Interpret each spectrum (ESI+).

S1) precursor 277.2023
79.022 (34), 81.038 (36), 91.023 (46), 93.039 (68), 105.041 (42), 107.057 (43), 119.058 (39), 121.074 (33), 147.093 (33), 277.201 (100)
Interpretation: Formula: undetermined. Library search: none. Observed at 249 s.

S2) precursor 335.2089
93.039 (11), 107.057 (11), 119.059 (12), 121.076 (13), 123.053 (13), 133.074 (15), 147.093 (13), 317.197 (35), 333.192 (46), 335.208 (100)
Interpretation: Neutral losses: H2O to 317.197. Fragments with one fitting formula: 121.076 C7H9N2+. Formula: undetermined. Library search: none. Observed at 251 s.

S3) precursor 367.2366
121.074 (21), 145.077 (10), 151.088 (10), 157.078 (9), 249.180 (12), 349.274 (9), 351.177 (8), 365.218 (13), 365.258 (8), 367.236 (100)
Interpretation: Formula: undetermined. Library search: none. Observed at 251 s.

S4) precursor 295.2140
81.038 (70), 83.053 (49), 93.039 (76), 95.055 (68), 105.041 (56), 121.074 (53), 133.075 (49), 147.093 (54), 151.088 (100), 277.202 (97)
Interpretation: Neutral losses: H2O to 277.202. Fragments with one fitting formula: 133.075 C8H9N2+. Formula: undetermined. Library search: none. Observed at 252 s.

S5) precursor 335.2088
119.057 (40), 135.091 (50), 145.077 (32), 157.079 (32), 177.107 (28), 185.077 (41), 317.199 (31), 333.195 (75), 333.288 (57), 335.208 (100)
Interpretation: Neutral losses: H2O to 317.199. Formula: undetermined. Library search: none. Observed at 253 s.

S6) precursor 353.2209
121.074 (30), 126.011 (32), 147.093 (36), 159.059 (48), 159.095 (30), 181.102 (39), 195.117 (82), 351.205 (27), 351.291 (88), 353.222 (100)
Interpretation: Tentative composition C20H30N2NaO2+. This scan alone may not settle the call. Observed at 253 s.

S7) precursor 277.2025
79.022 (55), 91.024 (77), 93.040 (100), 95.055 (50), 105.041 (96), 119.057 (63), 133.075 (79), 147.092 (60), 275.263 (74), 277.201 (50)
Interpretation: Fragments with one fitting formula: 147.092 C9H11N2+, 133.075 C8H9N2+. Formula: undetermined. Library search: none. Observed at 254 s.

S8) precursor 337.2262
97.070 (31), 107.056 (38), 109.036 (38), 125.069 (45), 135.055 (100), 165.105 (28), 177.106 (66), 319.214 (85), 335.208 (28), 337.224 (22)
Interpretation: Neutral losses: H2O to 319.214. Formula: undetermined. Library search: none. Observed at 257 s.

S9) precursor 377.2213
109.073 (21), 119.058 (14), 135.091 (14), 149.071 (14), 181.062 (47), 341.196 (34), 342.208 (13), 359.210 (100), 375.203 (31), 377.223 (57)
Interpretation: Neutral losses: H2O to 359.210. Fragments with one fitting formula: 135.091 C8H11N2+. Formula: undetermined. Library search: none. Observed at 259 s.

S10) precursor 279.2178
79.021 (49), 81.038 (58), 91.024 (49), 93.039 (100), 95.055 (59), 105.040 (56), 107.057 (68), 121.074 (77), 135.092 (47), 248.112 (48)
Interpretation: Fragments with one fitting formula: 135.092 C8H11N2+. Formula: undetermined. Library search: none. Observed at 261 s.

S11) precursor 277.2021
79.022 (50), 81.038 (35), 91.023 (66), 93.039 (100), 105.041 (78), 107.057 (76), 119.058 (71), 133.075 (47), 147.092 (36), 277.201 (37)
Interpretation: Fragments with one fitting formula: 133.075 C8H9N2+. Formula: undetermined. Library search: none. Observed at 262 s.

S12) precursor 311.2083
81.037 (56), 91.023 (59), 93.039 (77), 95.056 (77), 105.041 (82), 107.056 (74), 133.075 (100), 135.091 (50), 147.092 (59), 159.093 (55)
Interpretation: Fragments with one fitting formula: 147.092 C9H11N2+, 135.091 C8H11N2+. Formula: undetermined. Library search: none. Observed at 263 s.

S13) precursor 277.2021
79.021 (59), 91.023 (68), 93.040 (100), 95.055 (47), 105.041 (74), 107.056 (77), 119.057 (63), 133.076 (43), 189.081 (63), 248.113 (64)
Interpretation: Fragments with one fitting formula: 133.076 C8H9N2+. Formula: undetermined. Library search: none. Observed at 264 s.

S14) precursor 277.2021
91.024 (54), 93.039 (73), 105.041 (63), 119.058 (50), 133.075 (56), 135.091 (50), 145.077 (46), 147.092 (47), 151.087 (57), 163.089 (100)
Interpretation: Fragments with one fitting formula: 147.092 C9H11N2+, 135.091 C8H11N2+. Formula: undetermined. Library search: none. Observed at 272 s.

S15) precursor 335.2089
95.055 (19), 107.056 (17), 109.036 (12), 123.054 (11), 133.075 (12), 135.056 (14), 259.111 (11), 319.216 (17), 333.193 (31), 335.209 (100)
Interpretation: Formula: undetermined. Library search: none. Observed at 273 s.

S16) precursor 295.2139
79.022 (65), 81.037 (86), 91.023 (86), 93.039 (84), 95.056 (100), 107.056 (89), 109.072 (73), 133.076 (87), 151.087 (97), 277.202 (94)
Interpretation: Neutral losses: H2O to 277.202. Fragments with one fitting formula: 151.087 C8H11N2O+, 133.076 C8H9N2+. Formula: undetermined. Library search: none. Observed at 274 s.

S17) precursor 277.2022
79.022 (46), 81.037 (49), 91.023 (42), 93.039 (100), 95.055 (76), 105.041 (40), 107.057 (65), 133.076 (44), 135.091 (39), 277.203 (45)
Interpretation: Fragments with one fitting formula: 133.076 C8H9N2+. Formula: undetermined. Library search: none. Observed at 275 s.

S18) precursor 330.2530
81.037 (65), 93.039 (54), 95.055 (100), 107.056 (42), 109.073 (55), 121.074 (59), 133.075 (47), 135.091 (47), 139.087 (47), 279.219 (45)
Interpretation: Formula: undetermined. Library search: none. Observed at 276 s.

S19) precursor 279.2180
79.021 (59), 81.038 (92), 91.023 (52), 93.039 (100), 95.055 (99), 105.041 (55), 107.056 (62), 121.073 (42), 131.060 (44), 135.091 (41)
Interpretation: Fragments with one fitting formula: 135.091 C8H11N2+. Formula: undetermined. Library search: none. Observed at 277 s.

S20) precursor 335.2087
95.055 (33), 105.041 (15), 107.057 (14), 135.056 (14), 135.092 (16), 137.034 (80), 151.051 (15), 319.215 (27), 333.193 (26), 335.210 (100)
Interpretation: Fragments with one fitting formula: 135.092 C8H11N2+. Formula: undetermined. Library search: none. Observed at 280 s.

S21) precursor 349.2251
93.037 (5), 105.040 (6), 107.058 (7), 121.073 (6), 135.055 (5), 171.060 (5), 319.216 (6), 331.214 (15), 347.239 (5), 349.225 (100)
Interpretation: Neutral losses: H2O to 331.214. Formula: undetermined. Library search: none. Observed at 281 s.

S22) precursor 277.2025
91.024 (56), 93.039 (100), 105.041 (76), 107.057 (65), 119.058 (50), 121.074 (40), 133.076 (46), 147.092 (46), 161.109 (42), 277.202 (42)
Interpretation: Fragments with one fitting formula: 133.076 C8H9N2+. Formula: undetermined. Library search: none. Observed at 282 s.

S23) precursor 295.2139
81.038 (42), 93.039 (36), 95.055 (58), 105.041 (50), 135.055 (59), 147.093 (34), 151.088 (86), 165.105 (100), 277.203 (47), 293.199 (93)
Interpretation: Neutral losses: H2O to 277.203. Formula: undetermined. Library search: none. Observed at 282 s.

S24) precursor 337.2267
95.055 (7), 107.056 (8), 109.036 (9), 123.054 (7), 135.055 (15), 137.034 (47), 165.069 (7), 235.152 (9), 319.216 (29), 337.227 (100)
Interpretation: Neutral losses: H2O to 319.216. Formula: undetermined. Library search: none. Observed at 283 s.

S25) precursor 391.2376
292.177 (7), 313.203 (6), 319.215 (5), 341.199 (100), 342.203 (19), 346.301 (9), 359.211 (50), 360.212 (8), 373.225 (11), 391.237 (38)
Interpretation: Neutral losses: H2O to 373.225, CH4O to 359.211. Formula: undetermined. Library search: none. Observed at 283 s.

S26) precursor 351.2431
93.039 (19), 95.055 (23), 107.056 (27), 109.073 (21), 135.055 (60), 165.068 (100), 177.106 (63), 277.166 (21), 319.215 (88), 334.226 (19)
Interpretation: Tentative composition C23H31N2O+. This scan alone may not settle the call. Observed at 284 s.

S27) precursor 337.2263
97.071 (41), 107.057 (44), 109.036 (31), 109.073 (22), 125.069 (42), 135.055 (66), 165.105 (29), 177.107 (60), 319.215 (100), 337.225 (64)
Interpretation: Neutral losses: H2O to 319.215. Formula: undetermined. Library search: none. Observed at 285 s.

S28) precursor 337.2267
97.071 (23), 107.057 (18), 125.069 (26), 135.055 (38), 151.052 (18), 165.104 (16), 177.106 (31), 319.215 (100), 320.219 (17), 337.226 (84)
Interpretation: Neutral losses: H2O to 319.215. Formula: undetermined. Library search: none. Observed at 286 s.

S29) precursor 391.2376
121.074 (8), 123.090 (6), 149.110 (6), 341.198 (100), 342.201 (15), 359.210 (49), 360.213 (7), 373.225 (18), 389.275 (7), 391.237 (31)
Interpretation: Neutral losses: H2O to 373.225, CH4O to 359.210. Formula: undetermined. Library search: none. Observed at 286 s.

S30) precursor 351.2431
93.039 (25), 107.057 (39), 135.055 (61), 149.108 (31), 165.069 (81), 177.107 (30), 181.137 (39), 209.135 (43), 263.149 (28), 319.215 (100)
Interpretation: Tentative composition C23H31N2O+. This scan alone may not settle the call. Observed at 287 s.

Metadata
Organism or sample type: Stereopsis humphreyi
Instrument: impact HD
Extract: methanol
Setting: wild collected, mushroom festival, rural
Material: mushroom fruiting body tissue
Title: Mount Pisgah Mushrooms 2019 Samples
MassIVE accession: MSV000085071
